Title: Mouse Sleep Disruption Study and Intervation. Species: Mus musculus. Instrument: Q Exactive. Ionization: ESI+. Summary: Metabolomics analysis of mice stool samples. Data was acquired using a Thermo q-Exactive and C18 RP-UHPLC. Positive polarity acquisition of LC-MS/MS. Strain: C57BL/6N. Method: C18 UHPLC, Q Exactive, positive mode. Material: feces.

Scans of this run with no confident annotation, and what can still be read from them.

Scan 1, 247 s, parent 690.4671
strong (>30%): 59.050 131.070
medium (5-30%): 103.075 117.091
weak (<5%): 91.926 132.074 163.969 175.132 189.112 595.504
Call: By mass alone: 131.070 C6H11O3+, 59.050 C3H7O+.

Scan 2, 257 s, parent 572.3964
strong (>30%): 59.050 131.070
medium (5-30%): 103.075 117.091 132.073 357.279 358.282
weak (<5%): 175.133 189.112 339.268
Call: Ion formula probably C27H58NO11+. A better scan would help confirm this. Estimated probability 0.72.
Chance of each structure for C27H54O11 [M+NH4]+: CC(O)COC(C)COC(C)COC(C)COC(C)COC(C)COC(C)COC(C)COC(C)C(=O)O (in silico): 6%; CC(O)COC(C)COC(C)COC(C)C(=O)OC(C)COC(C)COC(C)COC(C)COC(C)CO: 5%; CC(O)COC(C)COC(C)COC(C)COC(C)COC(C)COC(C)COC(C)COCCC(=O)O: 5%; something else: 84%
Annotated peaks: 59.050: C3H7O+; 103.075: C5H11O2+; 117.091: C6H13O2+; 131.070: C6H11O3+; 189.112: C9H17O4+

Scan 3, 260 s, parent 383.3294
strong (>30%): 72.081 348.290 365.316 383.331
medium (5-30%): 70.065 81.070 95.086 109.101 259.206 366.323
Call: By mass alone: 109.101 C8H13+, 95.086 C7H11+, 81.070 C6H9+, 72.081 C4H10N+, 70.065 C4H8N+.
